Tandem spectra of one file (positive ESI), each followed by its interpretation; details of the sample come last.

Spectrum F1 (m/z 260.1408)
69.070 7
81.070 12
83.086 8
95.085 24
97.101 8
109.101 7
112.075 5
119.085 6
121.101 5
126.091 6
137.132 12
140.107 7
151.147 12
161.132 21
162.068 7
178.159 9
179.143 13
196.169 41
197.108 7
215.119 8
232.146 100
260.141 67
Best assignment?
Losses from the precursor: CO to 232.146. Tentative formulas, best first: C12H23NO3P+ (score 0.51, explains 95%). If right, neutral C12H22NO3P, [M+H]+. Assuming C12H23NO3P+: fragment formulas: 178.159 C12H20N+, 161.132 C12H17+, 151.147 C11H19+, 137.132 C10H17+, 121.101 C9H13+, 119.085 C9H11+, 109.101 C8H13+, 97.101 C7H13+, 95.085 C7H11+, 83.086 C6H11+, 81.070 C6H9+, 69.070 C5H9+. Observed at 13.6 min.

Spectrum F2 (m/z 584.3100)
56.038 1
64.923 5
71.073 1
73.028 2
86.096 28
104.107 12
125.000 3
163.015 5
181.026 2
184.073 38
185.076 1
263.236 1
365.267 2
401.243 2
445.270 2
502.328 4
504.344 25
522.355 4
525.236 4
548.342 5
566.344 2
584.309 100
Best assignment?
Tentatively the lipid LPC 20:3 (C28H52NO7P, [M+K]+). Confidence 0.51. Observed at 13.7 min.
Peaks: 73.028 = C3H5O2+ | 86.096 = C5H12N+ | 104.107 = C5H14NO+ | 365.267 = C22H37O4+ | 525.236 = C25H43KO7P+ | 584.309 = C28H52KNO7P+ precursor

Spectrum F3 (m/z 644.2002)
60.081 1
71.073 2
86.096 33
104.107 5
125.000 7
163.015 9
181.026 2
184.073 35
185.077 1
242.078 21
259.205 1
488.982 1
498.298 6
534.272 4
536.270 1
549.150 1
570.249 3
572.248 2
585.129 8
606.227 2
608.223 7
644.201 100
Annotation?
Losses from the precursor: HCl to 608.223. Small ions: 104.107 C5H14NO+, 86.096 C5H12N+. Observed at 13.8 min.

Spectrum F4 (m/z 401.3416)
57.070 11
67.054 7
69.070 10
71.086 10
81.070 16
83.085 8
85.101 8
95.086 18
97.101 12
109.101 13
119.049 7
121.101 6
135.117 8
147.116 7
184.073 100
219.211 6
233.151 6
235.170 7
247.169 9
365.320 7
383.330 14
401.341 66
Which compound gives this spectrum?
Small ions: 147.116 C11H15+, 135.117 C10H15+, 121.101 C9H13+, 109.101 C8H13+, 97.101 C7H13+, 95.086 C7H11+, 85.101 C6H13+, 83.085 C6H11+, 81.070 C6H9+, 71.086 C5H11+, 69.070 C5H9+, 67.054 C5H7+, 57.070 C4H9+. Observed at 13.6 min.

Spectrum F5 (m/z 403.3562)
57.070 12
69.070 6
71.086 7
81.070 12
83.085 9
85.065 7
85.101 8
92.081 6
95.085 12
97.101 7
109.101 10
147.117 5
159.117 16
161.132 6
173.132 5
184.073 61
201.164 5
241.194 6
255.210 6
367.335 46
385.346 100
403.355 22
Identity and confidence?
Losses from the precursor: H2O to 385.346, 2 H2O to 367.335. Small ions: 173.132 C13H17+, 161.132 C12H17+, 159.117 C12H15+, 147.117 C11H15+, 109.101 C8H13+, 97.101 C7H13+, 95.085 C7H11+, 85.101 C6H13+, 85.065 C5H9O+, 83.085 C6H11+, 81.070 C6H9+, 71.086 C5H11+, 69.070 C5H9+, 57.070 C4H9+. Observed at 13.9 min.

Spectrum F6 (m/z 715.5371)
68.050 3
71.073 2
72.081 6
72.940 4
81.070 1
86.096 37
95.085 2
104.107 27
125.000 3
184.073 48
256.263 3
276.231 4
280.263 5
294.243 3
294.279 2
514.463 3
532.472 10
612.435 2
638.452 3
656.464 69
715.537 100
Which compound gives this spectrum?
Tentatively the lipid SM 34:3;O3 (C39H75N2O7P, [M+H]+). Confidence 0.57. Observed at 13.9 min.
Peaks: 72.081 = C4H10N+ | 86.096 = C5H12N+ | 104.107 = C5H14NO+ | 184.073 = C5H15NO4P+ | 276.231 = C18H30NO+ | 280.263 = C18H34NO+ | 294.243 = C18H32NO2+ | 514.463 = C34H60NO2+ | 532.472 = C34H62NO3+ | 638.452 = C36H65NO6P+ | 656.464 = C36H67NO7P+ | 715.537 = C39H76N2O7P+ precursor

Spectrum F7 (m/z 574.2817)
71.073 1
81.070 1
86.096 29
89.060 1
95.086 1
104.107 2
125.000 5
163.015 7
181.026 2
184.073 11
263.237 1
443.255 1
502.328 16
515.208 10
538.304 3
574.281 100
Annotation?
Losses from the precursor: HCl to 538.304, C3H9N to 515.208. Small ions: 104.107 C5H14NO+, 86.096 C5H12N+. Observed at 13.7 min.

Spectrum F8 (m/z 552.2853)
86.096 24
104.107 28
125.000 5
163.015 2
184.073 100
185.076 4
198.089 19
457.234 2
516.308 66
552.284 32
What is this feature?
Losses from the precursor: HCl to 516.308. Small ions: 104.107 C5H14NO+, 86.096 C5H12N+. Commonly read as 104.107 (choline), though other structures fit. Observed at 13.6 min.

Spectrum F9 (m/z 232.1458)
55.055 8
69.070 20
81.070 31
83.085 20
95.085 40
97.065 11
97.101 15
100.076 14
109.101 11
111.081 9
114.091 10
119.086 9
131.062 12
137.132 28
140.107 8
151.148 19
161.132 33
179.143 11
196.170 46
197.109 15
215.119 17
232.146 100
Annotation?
Losses from the precursor: NH3 to 215.119, H2O + NH3 to 197.109, HCl to 196.170. Small ions: 161.132 C12H17+, 151.148 C11H19+, 140.107 C8H14NO+, 137.132 C10H17+, 119.086 C9H11+, 114.091 C6H12NO+, 111.081 C7H11O+, 109.101 C8H13+, 100.076 C5H10NO+, 97.101 C7H13+, 97.065 C6H9O+, 95.085 C7H11+, 83.085 C6H11+, 81.070 C6H9+, 69.070 C5H9+, 55.055 C4H7+. Tentative formulas, best first: C12H23ClNO+ (score 0.10, explains 89%). Observed at 13.6 min.

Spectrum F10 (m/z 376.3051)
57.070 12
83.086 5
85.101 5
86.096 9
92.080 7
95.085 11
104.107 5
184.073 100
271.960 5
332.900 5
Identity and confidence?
Small ions: 95.085 C7H11+, 86.096 C5H12N+, 85.101 C6H13+, 83.086 C6H11+, 57.070 C4H9+. Observed at 13.6 min.

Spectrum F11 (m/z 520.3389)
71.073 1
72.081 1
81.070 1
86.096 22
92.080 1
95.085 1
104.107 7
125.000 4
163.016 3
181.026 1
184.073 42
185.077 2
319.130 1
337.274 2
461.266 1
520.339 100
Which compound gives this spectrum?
Probably LPC 18:2, C26H50NO7P, as [M+H]+. Confidence 0.79. Observed at 13.7 min.
Peaks: 86.096 = C5H12N+ | 104.107 = C5H14NO+ | 125.000 = C2H6O4P+ | 163.016 = C5H8O4P+ | 184.073 = C5H15NO4P+ | 337.274 = C21H37O3+ | 520.339 = C26H51NO7P+ precursor

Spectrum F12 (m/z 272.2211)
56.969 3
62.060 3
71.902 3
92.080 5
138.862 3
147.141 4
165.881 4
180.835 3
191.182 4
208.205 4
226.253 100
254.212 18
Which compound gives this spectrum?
Tentative composition C15H30NO3+. Much of the strong signal is not assigned to this ion. Observed at 13.7 min.

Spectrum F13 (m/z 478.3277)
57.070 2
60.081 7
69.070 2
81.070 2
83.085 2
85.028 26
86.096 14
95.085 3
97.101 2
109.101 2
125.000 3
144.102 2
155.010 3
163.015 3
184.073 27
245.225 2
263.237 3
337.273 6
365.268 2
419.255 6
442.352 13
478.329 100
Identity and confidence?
Tentative composition C24H49NO6P+. Confidence 0.77. Observed at 13.6 min.
Peaks: 57.070 = C4H9+ | 60.081 = C3H10N+ | 69.070 = C5H9+ | 81.070 = C6H9+ | 83.085 = C6H11+ | 85.028 = C4H5O2+ | 86.096 = C5H12N+ | 95.085 = C7H11+ | 97.101 = C7H13+ | 109.101 = C8H13+ | 125.000 = C2H6O4P+ | 144.102 = C7H14NO2+ | 155.010 = C3H8O5P+ | 163.015 = C5H8O4P+ | 184.073 = C5H15NO4P+ | 245.225 = C18H29+ | 263.237 = C18H31O+ | 337.273 = C21H37O3+ | 419.255 = C21H40O6P+ | 478.329 = C24H49NO6P+ precursor

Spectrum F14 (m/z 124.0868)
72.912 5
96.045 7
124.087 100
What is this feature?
Composition C6H10N3+; not identified further. This scan alone may not settle the call. Observed at 13.7 min.

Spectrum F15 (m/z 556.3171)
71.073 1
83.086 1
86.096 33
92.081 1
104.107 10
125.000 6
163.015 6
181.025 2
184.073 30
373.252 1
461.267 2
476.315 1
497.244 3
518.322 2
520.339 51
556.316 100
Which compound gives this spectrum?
Losses from the precursor: HCl to 520.339. Small ions: 104.107 C5H14NO+, 86.096 C5H12N+. Commonly read as 104.107 (choline), though other structures fit. Observed at 13.5 min.

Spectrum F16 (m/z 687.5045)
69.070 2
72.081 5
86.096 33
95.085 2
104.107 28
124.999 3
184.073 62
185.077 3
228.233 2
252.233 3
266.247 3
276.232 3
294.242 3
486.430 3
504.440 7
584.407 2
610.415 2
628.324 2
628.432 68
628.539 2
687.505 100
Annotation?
Losses from the precursor: C3H9N to 628.432. Small ions: 104.107 C5H14NO+, 86.096 C5H12N+, 72.081 C4H10N+. Commonly read as 104.107 (choline), though other structures fit. Tentative formulas, best first: C37H72N2O7P+ (score 0.18, explains 88%). Observed at 13.9 min.

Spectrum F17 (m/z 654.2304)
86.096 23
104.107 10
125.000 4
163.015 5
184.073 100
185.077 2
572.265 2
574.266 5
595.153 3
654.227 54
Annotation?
Small ions: 104.107 C5H14NO+, 86.096 C5H12N+. Observed at 13.6 min.

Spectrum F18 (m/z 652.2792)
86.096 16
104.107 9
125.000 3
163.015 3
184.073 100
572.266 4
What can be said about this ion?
Small ions: 104.107 C5H14NO+, 86.096 C5H12N+. Observed at 13.6 min.

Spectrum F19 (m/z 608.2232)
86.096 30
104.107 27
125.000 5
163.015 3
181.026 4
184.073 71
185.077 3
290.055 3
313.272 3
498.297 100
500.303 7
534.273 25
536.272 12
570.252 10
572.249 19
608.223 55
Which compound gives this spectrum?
Small ions: 104.107 C5H14NO+, 86.096 C5H12N+. Commonly read as 104.107 (choline), though other structures fit. Observed at 13.7 min.

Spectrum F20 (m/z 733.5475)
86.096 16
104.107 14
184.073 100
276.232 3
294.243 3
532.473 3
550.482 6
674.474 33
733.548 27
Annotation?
Tentative composition C39H78N2O8P+. Confidence 0.60. Observed at 13.8 min.
Peaks: 86.096 = C5H12N+ | 104.107 = C5H14NO+ | 184.073 = C5H15NO4P+ | 550.482 = C34H64NO4+ | 674.474 = C36H69NO8P+ | 733.548 = C39H78N2O8P+ precursor

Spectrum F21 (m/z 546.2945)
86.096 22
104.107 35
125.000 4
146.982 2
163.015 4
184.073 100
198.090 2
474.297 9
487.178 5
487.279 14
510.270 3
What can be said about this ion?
Small ions: 104.107 C5H14NO+, 86.096 C5H12N+. Commonly read as 104.107 (choline), though other structures fit. Observed at 13.7 min.

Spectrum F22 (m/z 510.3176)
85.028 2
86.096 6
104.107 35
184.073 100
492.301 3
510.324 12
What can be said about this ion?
Tentatively the lipid LPC 16:1;O (C24H48NO8P, [M+H]+). Confidence 0.95. Observed at 13.5 min.
Peaks: 86.096 = C5H12N+ | 104.107 = C5H14NO+ | 184.073 = C5H15NO4P+ | 510.324 = C24H49NO8P+ precursor

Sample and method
Sample origin: Homo sapiens
Material: serum
Method: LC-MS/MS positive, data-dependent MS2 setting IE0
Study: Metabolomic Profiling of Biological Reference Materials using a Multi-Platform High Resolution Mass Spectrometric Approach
